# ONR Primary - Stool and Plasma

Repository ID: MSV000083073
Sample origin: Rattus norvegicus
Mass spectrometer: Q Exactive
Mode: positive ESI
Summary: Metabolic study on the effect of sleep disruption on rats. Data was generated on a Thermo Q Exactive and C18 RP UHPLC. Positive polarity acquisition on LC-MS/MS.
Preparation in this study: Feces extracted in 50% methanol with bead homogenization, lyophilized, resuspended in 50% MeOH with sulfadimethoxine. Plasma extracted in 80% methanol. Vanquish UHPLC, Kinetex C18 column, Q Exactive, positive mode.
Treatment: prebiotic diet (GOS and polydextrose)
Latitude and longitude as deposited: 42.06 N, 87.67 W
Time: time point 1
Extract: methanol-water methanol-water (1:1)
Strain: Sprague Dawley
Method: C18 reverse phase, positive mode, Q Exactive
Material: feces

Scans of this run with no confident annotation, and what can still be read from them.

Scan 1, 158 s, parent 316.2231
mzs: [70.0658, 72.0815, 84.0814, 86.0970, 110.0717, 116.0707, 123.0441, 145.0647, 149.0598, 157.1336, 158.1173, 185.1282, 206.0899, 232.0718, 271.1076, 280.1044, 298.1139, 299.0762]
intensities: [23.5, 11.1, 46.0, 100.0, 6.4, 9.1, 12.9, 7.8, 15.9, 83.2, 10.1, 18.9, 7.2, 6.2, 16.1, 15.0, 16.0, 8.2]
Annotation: Ion C15H30N3O4+, likely [M+H]+ of C15H29N3O4; structure open. This scan alone may not settle the call. Confidence 0.89.
Assigned peaks: 70.0658 C4H8N+; 72.0815 C4H10N+; 84.0814 C5H10N+; 86.0970 C5H12N+; 110.0717 C5H8N3+; 116.0707 C5H10NO2+; 123.0441 C7H7O2+; 145.0647 C10H9O+; 149.0598 C9H9O2+; 157.1336 C8H17N2O+; 158.1173 C8H16NO2+; 185.1282 C9H17N2O2+

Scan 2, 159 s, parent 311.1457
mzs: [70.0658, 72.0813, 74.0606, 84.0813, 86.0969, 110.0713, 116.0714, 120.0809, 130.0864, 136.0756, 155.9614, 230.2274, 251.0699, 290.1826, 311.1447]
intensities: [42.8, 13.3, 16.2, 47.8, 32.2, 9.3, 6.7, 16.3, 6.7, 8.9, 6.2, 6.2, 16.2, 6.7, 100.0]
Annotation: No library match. Candidate ion formulas, none certain: C12H19N6O4+ (score 0.26, explains 78%). By mass alone: 116.0714 C5H10NO2+, 110.0713 C5H8N3+, 86.0969 C5H12N+, 84.0813 C5H10N+, 74.0606 C3H8NO+, 72.0813 C4H10N+, 70.0658 C4H8N+. Commonly read as 110.0713 (histidine immonium), 86.0969 (leucine or isoleucine immonium), 84.0813 (lysine or pipecolate immonium), though other structures fit.

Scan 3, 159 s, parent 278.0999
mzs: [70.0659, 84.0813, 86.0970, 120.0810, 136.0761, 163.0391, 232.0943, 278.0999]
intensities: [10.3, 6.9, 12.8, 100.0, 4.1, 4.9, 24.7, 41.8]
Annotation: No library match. Candidate ion formulas, none certain: C12H17NNaO5+ (score 0.14, explains 88%). Precursor loses CH2O2 to 232.0943. By mass alone: 120.0810 C8H10N+, 86.0970 C5H12N+, 84.0813 C5H10N+, 70.0659 C4H8N+. Commonly read as 120.0810 (phenylalanine immonium), though other structures fit.

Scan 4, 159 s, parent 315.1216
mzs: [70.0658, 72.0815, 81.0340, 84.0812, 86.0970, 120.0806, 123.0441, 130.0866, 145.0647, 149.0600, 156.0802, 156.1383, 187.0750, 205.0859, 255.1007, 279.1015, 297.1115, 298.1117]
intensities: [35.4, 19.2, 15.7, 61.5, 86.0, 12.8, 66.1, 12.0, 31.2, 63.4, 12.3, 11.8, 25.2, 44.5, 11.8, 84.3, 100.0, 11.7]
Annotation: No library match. Candidate ion formulas, none certain: C13H20ClN4O3+ (score 0.11, explains 97%). Precursor loses H2O to 297.1115, 2 H2O to 279.1015, C2H4O2 to 255.1007. By mass alone: 156.0802 C11H10N+, 130.0866 C6H12NO2+, 120.0806 C8H10N+, 86.0970 C5H12N+, 84.0812 C5H10N+, 81.0340 C5H5O+, 72.0815 C4H10N+, 70.0658 C4H8N+. Commonly read as 86.0970 (leucine or isoleucine immonium), 84.0812 (lysine or pipecolate immonium), 70.0658 (proline immonium), though other structures fit.

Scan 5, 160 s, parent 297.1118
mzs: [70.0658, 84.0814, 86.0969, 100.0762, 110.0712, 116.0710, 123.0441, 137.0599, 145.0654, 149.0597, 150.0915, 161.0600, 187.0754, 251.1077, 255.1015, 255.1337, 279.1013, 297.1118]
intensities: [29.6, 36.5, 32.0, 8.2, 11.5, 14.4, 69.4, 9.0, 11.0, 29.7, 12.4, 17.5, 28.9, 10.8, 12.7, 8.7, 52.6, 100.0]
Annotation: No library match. Formula: undetermined. Precursor loses H2O to 279.1013, C2H2O to 255.1015, CH2O2 to 251.1077. By mass alone: 116.0710 C5H10NO2+, 110.0712 C5H8N3+, 100.0762 C5H10NO+, 86.0969 C5H12N+, 84.0814 C5H10N+, 70.0658 C4H8N+. Commonly read as 110.0712 (histidine immonium), 86.0969 (leucine or isoleucine immonium), 84.0814 (lysine or pipecolate immonium), though other structures fit.

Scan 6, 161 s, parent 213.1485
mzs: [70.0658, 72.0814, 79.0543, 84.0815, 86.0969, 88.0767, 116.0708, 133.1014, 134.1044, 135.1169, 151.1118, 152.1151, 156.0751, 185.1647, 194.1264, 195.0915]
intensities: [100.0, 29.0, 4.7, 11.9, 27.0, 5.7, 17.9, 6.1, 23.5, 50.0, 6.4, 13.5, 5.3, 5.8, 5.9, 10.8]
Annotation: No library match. Formula: undetermined. By mass alone: 135.1169 C10H15+.

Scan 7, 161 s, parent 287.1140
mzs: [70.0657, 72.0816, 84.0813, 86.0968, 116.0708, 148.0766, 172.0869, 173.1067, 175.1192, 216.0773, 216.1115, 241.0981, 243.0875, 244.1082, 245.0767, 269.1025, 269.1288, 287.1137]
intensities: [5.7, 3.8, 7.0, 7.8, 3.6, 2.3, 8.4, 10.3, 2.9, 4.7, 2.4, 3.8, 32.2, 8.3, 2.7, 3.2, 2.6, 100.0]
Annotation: Tentatively 10-(2-hydroxyethyl)-7,8-dimethylbenzo[g]pteridine-2,4-dione, Cc1cc2nc3c(=O)[nH]c(=O)nc-3n(CCO)c2cc1C (C14H14N4O3, [M+H]+). Confidence 0.62.
Structure candidates for C14H14N4O3 [M+H]+, most likely first: 10-(2-hydroxyethyl)-7,8-dimethylbenzo[g]pteridine-2,4-dione, Cc1cc2nc3c(=O)[nH]c(=O)nc-3n(CCO)c2cc1C: 0.62; other: 0.38
Assigned peaks: 70.0657 C4H8N+; 72.0816 C4H10N+; 84.0813 C5H10N+; 116.0708 C5H10NO2+; 148.0766 C9H10NO+; 172.0869 C10H10N3+; 173.1067 C11H13N2+; 216.0773 C11H10N3O2+ (loss of C3H5NO); 243.0875 C12H11N4O2+ (loss of C2H4O); 244.1082 C13H14N3O2+ (loss of HNCO); 269.1025 C14H13N4O2+ (loss of H2O); 287.1137 C14H15N4O3+ precursor

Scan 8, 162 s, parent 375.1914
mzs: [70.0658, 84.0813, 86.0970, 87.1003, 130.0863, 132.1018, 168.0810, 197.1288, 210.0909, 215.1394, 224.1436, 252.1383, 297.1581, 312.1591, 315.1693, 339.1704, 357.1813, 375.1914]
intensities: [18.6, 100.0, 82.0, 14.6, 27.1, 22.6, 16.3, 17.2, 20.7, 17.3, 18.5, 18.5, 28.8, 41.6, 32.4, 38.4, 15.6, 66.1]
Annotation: Ion C20H27N2O5+, likely [M+H]+ of C20H26N2O5; structure open. Confidence 0.87.
Assigned peaks: 70.0658 C4H8N+; 84.0813 C5H10N+; 86.0970 C5H12N+; 130.0863 C6H12NO2+; 132.1018 C6H14NO2+; 168.0810 C12H10N+; 197.1288 C10H17N2O2+; 210.0909 C14H12NO+; 215.1394 C10H19N2O3+; 224.1436 C16H18N+; 252.1383 C17H18NO+; 297.1581 C15H23NO5+•; 312.1591 C19H22NO3+ (loss of CH5NO2); 315.1693 C18H23N2O3+ (loss of C2H4O2); 339.1704 C20H23N2O3+ (loss of 2 H2O); 357.1813 C20H25N2O4+ (loss of H2O); 375.1914 C20H27N2O5+ precursor

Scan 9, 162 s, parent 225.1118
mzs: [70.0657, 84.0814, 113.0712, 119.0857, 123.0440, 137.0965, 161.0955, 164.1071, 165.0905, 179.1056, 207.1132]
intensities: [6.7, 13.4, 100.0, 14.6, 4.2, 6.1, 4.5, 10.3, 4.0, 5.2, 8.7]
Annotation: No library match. Formula: undetermined. By mass alone: 137.0965 C9H13O+, 119.0857 C9H11+, 84.0814 C5H10N+, 70.0657 C4H8N+.

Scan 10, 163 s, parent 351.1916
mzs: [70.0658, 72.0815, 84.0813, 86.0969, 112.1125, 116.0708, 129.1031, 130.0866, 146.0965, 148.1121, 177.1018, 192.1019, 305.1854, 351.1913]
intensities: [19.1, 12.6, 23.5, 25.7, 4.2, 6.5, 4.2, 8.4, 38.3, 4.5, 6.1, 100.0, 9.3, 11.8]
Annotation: Ion C18H27N2O5+, likely [M+H]+ of C18H26N2O5; structure open. Class: Carboxylic acids and derivatives. Confidence 0.84.
Structure candidates for C18H26N2O5 [M+H]+, most likely first: CC(C)CC(NC(=O)C(C)NC(Cc1ccccc1)C(=O)O)C(=O)O (in silico): 0.09; CCC(C)C(NC(=O)C(C)NC(Cc1ccccc1)C(=O)O)C(=O)O (in silico): 0.03; other: 0.88
Assigned peaks: 70.0658 C4H8N+; 72.0815 C4H10N+; 84.0813 C5H10N+; 86.0969 C5H12N+; 112.1125 C7H14N+; 116.0708 C5H10NO2+; 129.1031 C6H13N2O+; 130.0866 C6H12NO2+; 146.0965 C10H12N+; 148.1121 C10H14N+; 177.1018 C10H13N2O+; 192.1019 C11H14NO2+; 305.1854 C17H25N2O3+ (loss of CH2O2); 351.1913 C18H27N2O5+ precursor

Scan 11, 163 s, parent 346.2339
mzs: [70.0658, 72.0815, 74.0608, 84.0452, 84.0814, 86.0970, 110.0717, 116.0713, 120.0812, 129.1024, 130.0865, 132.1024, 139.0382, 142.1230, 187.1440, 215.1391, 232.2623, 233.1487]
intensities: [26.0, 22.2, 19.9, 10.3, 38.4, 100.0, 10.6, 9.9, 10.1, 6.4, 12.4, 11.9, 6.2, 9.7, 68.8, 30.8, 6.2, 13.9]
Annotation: Tentatively Thr-Leu-Ile, CCC(C)C(NC(=O)C(CC(C)C)NC(=O)C(N)C(C)O)C(=O)O or a related isomer (C16H31N3O5, [M+H]+). Confidence 0.52.
Structure candidates for C16H31N3O5 [M+H]+, most likely first: Thr-Ile-Ile, CCC(C)C(NC(=O)C(NC(=O)C(N)C(C)O)C(C)CC)C(=O)O: 0.13; Thr-Ile-Leu, CCC(C)C(NC(=O)C(N)C(C)O)C(=O)NC(CC(C)C)C(=O)O: 0.07; Thr-Leu-Ile, CCC(C)C(NC(=O)C(CC(C)C)NC(=O)C(N)C(C)O)C(=O)O: 0.05; other: 0.75
Assigned peaks: 70.0658 C4H8N+; 72.0815 C4H10N+; 74.0608 C3H8NO+; 84.0452 C4H6NO+; 84.0814 C5H10N+; 86.0970 C5H12N+; 110.0717 C5H8N3+; 116.0713 C5H10NO2+; 120.0812 C8H10N+; 129.1024 C6H13N2O+; 130.0865 C6H12NO2+; 132.1024 C6H14NO2+; 142.1230 C8H16NO+; 187.1440 C9H19N2O2+; 215.1391 C10H19N2O3+

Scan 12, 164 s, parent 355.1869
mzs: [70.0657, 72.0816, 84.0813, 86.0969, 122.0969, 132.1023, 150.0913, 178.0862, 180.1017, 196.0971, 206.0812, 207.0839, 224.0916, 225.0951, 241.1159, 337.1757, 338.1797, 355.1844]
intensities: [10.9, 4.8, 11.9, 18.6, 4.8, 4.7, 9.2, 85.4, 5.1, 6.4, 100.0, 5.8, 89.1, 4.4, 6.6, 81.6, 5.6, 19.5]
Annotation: Best ion formula, uncertain: C17H27N2O6+. Confidence 0.54.
Assigned peaks: 70.0657 C4H8N+; 72.0816 C4H10N+; 84.0813 C5H10N+; 86.0969 C5H12N+; 122.0969 C8H12N+; 132.1023 C6H14NO2+; 150.0913 C9H12NO+; 178.0862 C10H12NO2+; 180.1017 C10H14NO2+; 196.0971 C10H14NO3+; 206.0812 C11H12NO3+; 224.0916 C11H14NO4+; 337.1757 C17H25N2O5+ (loss of H2O); 355.1844 C17H27N2O6+ precursor

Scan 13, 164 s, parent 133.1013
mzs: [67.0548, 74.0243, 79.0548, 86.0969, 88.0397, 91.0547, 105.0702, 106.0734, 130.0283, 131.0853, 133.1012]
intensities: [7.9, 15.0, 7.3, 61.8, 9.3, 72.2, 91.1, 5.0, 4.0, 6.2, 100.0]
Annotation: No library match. Formula: undetermined. Precursor loses C2H4 to 105.0702, C3H6 to 91.0547. By mass alone: 131.0853 C10H11+, 105.0702 C8H9+, 91.0547 C7H7+, 79.0548 C6H7+, 67.0548 C5H7+. Commonly read as 91.0547 (benzyl or tropylium), though other structures fit.

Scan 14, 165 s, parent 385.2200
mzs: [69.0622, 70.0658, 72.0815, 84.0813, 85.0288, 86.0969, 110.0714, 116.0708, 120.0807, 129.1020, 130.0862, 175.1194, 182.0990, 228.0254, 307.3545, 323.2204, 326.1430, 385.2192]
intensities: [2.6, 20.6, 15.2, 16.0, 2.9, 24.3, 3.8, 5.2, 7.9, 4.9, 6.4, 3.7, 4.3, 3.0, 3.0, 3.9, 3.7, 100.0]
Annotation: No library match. Formula: undetermined. By mass alone: 120.0807 C8H10N+, 116.0708 C5H10NO2+, 110.0714 C5H8N3+, 86.0969 C5H12N+, 85.0288 C4H5O2+, 84.0813 C5H10N+, 72.0815 C4H10N+, 70.0658 C4H8N+. Commonly read as 120.0807 (phenylalanine immonium), 110.0714 (histidine immonium), 86.0969 (leucine or isoleucine immonium), though other structures fit.

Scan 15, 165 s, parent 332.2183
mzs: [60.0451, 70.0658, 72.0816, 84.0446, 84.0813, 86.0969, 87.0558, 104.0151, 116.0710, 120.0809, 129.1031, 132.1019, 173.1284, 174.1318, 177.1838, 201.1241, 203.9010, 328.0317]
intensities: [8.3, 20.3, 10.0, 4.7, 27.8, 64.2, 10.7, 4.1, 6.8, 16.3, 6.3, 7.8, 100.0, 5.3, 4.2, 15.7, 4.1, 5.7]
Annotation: Ion C15H30N3O5+, likely [M+H]+ of C15H29N3O5; structure open. Confidence 0.97.
Structure candidates for C15H29N3O5 [M+H]+, most likely first: Ser-Ile-Ile, CCC(C)C(NC(=O)C(NC(=O)C(N)CO)C(C)CC)C(=O)O: 0.06; Ser-Leu-Leu, CC(C)CC(NC(=O)C(CC(C)C)NC(=O)C(N)CO)C(=O)O: 0.05; Ser-Leu-Ile, CCC(C)C(NC(=O)C(CC(C)C)NC(=O)C(N)CO)C(=O)O: 0.04; other: 0.85
Assigned peaks: 60.0451 C2H6NO+; 70.0658 C4H8N+; 72.0816 C4H10N+; 84.0446 C4H6NO+; 84.0813 C5H10N+; 86.0969 C5H12N+; 87.0558 C3H7N2O+; 116.0710 C5H10NO2+; 120.0809 C8H10N+; 129.1031 C6H13N2O+; 132.1019 C6H14NO2+; 173.1284 C8H17N2O2+; 201.1241 C9H17N2O3+

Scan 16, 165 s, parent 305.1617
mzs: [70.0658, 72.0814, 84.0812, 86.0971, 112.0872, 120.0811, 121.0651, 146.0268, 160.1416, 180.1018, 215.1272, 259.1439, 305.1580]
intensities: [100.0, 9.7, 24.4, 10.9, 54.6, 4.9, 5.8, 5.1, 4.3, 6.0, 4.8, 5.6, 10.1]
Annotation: Best ion formula, uncertain: C15H21N4O3+. Confidence 0.54.
Structure candidates for C15H20N4O3 [M+H]+, most likely first: COc1cc(C=CC(=O)NC2CCCN2C(=N)N)ccc1O (in silico): 0.13; other: 0.87
Assigned peaks: 70.0658 C4H8N+; 72.0814 C4H10N+; 84.0812 C5H10N+; 86.0971 C5H12N+; 112.0872 C5H10N3+; 120.0811 C8H10N+; 121.0651 C8H9O+; 180.1018 C10H14NO2+; 305.1580 C15H21N4O3+ precursor

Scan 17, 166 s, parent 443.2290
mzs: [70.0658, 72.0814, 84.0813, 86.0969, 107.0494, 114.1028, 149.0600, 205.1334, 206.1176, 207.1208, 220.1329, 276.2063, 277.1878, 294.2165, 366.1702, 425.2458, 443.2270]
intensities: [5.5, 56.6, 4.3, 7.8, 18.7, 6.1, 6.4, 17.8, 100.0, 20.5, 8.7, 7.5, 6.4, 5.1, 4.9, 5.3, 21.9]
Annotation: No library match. Candidate ion formulas, none certain: C23H31N4O5+ (score 0.38, explains 90%). By mass alone: 114.1028 C5H12N3+, 107.0494 C7H7O+, 86.0969 C5H12N+, 72.0814 C4H10N+, 70.0658 C4H8N+.

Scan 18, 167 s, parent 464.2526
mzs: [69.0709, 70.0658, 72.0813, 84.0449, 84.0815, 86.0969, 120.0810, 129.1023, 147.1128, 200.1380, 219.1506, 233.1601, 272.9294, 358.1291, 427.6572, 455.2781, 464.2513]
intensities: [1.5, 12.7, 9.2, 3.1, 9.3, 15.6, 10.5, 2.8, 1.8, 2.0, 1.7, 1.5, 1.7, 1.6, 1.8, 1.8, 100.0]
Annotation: Best ion formula, uncertain: C25H35N3NaO4+. Another ion of the same compound would help confirm this. Confidence 0.59.
Assigned peaks: 69.0709 C5H9+; 70.0658 C4H8N+; 72.0813 C4H10N+; 84.0449 C4H6NO+; 84.0815 C5H10N+; 86.0969 C5H12N+; 120.0810 C8H10N+; 129.1023 C6H13N2O+; 147.1128 C6H15N2O2+; 200.1380 C7H19N3NaO2+; 219.1506 C13H19N2O+; 464.2513 C25H35N3NaO4+ precursor

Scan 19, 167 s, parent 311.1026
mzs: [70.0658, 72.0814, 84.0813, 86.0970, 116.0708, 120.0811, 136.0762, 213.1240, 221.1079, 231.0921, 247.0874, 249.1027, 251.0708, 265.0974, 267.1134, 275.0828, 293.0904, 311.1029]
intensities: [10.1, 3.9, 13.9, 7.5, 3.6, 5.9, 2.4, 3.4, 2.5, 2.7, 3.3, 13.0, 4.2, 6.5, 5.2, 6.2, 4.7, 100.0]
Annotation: Best ion formula, uncertain: C17H15N2O4+. This spectrum alone may not be enough to confirm it. Confidence 0.56.
Assigned peaks: 70.0658 C4H8N+; 120.0811 C8H10N+; 136.0762 C8H10NO+; 221.1079 C15H13N2+ (loss of C2H2O4); 231.0921 C16H11N2+ (loss of CH4O4); 247.0874 C16H11N2O+ (loss of CH2O2 + H2O); 249.1027 C16H13N2O+ (loss of CH2O3); 251.0708 C16H11O3+ (loss of CH4N2O); 265.0974 C16H13N2O2+ (loss of CH2O2); 267.1134 C16H15N2O2+ (loss of CO2); 275.0828 C17H11N2O2+ (loss of 2 H2O); 311.1029 C17H15N2O4+ precursor

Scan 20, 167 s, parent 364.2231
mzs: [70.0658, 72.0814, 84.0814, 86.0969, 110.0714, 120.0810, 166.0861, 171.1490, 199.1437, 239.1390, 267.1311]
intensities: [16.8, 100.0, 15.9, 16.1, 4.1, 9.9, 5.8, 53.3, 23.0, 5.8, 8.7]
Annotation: Likely Val-Val-Phe, CC(C)C(N)C(=O)NC(C(=O)NC(Cc1ccccc1)C(=O)O)C(C)C or a close isomer (C19H29N3O4, [M+H]+). Confidence 0.74.
Structure candidates for C19H29N3O4 [M+H]+, most likely first: Val-Val-Phe, CC(C)C(N)C(=O)NC(C(=O)NC(Cc1ccccc1)C(=O)O)C(C)C: 0.74; other: 0.26
Assigned peaks: 70.0658 C4H8N+; 72.0814 C4H10N+; 84.0814 C5H10N+; 86.0969 C5H12N+; 110.0714 C5H8N3+; 120.0810 C8H10N+; 166.0861 C9H12NO2+; 171.1490 C9H19N2O+; 199.1437 C10H19N2O2+; 239.1390 C12H19N2O3+

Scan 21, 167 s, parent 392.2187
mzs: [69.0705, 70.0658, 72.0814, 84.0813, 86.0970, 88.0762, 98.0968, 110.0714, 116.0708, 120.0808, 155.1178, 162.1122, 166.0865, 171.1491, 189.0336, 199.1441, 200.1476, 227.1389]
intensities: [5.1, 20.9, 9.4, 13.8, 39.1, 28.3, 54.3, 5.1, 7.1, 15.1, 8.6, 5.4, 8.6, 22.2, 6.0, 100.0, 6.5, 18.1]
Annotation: Best ion formula, uncertain: C20H30N3O5+. Confidence 0.62.
Assigned peaks: 69.0705 C5H9+; 70.0658 C4H8N+; 72.0814 C4H10N+; 84.0813 C5H10N+; 86.0970 C5H12N+; 88.0762 C4H10NO+; 98.0968 C6H12N+; 110.0714 C5H8N3+; 116.0708 C5H10NO2+; 120.0808 C8H10N+; 155.1178 C8H15N2O+; 162.1122 C7H16NO3+; 166.0865 C9H12NO2+; 171.1491 C9H19N2O+; 199.1441 C10H19N2O2+; 227.1389 C11H19N2O3+

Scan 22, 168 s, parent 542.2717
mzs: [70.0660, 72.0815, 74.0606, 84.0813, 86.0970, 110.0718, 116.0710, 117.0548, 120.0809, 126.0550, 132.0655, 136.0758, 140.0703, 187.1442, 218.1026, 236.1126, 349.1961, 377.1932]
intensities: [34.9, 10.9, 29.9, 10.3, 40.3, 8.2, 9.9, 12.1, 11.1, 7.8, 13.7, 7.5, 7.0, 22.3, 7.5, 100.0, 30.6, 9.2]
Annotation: Ion C25H40N3O10+, likely [M+H]+ of C25H39N3O10; structure open. Class: Carboxylic acids and derivatives. Confidence 0.88.
Structure candidates for C25H39N3O10 [M+H]+, most likely first: CC(C)CC(NC(=O)C(NCC(=O)C(O)C(O)C(O)CO)C(C)O)C(=O)NC(Cc1ccccc1)C(=O)O (in silico): 0.07; CCC(C)C(NC(=O)C(NCC(=O)C(O)C(O)C(O)CO)C(C)O)C(=O)NC(Cc1ccccc1)C(=O)O (in silico): 0.05; other: 0.88
Assigned peaks: 70.0660 C4H8N+; 72.0815 C4H10N+; 74.0606 C3H8NO+; 84.0813 C5H10N+; 86.0970 C5H12N+; 110.0718 C5H8N3+; 116.0710 C5H10NO2+; 117.0548 C5H9O3+; 120.0809 C8H10N+; 126.0550 C6H8NO2+; 132.0655 C5H10NO3+; 136.0758 C8H10NO+; 140.0703 C7H10NO2+; 187.1442 C9H19N2O2+; 218.1026 C9H16NO5+; 236.1126 C9H18NO6+; 349.1961 C15H29N2O7+; 377.1932 C16H29N2O8+

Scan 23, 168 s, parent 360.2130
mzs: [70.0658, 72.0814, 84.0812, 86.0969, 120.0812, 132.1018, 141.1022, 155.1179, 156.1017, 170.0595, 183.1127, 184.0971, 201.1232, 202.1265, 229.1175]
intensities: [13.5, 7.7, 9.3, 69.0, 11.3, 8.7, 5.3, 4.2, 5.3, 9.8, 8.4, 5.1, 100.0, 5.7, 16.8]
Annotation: Tentatively Asp-Leu-Ile, CCC(C)C(NC(=O)C(CC(C)C)NC(=O)C(N)CC(=O)O)C(=O)O or a related isomer (C16H29N3O6, [M+H]+). Confidence 0.51.
Structure candidates for C16H29N3O6 [M+H]+, most likely first: Asp-Ile-Ile, CCC(C)C(NC(=O)C(NC(=O)C(N)CC(=O)O)C(C)CC)C(=O)O: 0.11; Asp-Leu-Ile, CCC(C)C(NC(=O)C(CC(C)C)NC(=O)C(N)CC(=O)O)C(=O)O: 0.08; Asp-Leu-Leu, CC(C)CC(NC(=O)C(CC(C)C)NC(=O)C(N)CC(=O)O)C(=O)O: 0.07; Asp-Ile-Leu, CCC(C)C(NC(=O)C(N)CC(=O)O)C(=O)NC(CC(C)C)C(=O)O: 0.07; other: 0.67
Assigned peaks: 70.0658 C4H8N+; 72.0814 C4H10N+; 84.0812 C5H10N+; 86.0969 C5H12N+; 120.0812 C8H10N+; 132.1018 C6H14NO2+; 141.1022 C7H13N2O+; 155.1179 C8H15N2O+; 156.1017 C8H14NO2+; 170.0595 C11H8NO+; 183.1127 C9H15N2O2+; 184.0971 C9H14NO3+; 201.1232 C9H17N2O3+

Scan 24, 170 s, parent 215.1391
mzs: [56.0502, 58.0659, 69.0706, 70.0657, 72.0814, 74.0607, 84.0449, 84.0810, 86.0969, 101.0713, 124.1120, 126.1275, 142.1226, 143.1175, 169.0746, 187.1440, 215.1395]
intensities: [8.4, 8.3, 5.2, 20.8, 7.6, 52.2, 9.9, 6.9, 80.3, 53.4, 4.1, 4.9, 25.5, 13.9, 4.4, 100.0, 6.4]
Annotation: Ion C10H19N2O3+, likely [M+H]+ of C10H18N2O3; structure open. Confidence 0.76.
Structure candidates, most likely first: Thr-Ile, CCC(C)C(NC(=O)C(N)C(C)O)C(=O)O as [M+H-H2O]+: 0.13; CC(C)CC1NC(=O)C(C(C)O)NC1=O as [M+H]+: 0.09; 3-butan-2-yl-6-(1-hydroxyethyl)piperazine-2,5-dione, CCC(C)C1NC(=O)C(C(C)O)NC1=O as [M+H]+ (in silico): 0.07; other: 0.71
Assigned peaks: 56.0502 C3H6N+; 58.0659 C3H8N+; 69.0706 C5H9+; 70.0657 C4H8N+; 72.0814 C4H10N+; 74.0607 C3H8NO+; 84.0449 C4H6NO+; 84.0810 C5H10N+; 86.0969 C5H12N+; 101.0713 C4H9N2O+; 124.1120 C8H14N+ (loss of C2H5NO3); 126.1275 C8H16N+ (loss of C2H3NO3); 142.1226 C8H16NO+ (loss of C2H3NO2); 143.1175 C7H15N2O+ (loss of C3H4O2); 187.1440 C9H19N2O2+ (loss of CO); 215.1395 C10H19N2O3+ precursor

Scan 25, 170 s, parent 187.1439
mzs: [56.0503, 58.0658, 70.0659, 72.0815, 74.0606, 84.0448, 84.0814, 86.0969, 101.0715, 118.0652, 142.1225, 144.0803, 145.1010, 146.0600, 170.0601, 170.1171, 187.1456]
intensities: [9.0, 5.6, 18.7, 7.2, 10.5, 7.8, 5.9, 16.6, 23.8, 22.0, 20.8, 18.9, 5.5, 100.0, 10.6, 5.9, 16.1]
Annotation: Best ion formula, uncertain: C9H19N2O2+. Some main peaks are unassigned, so the spectrum may be mixed.
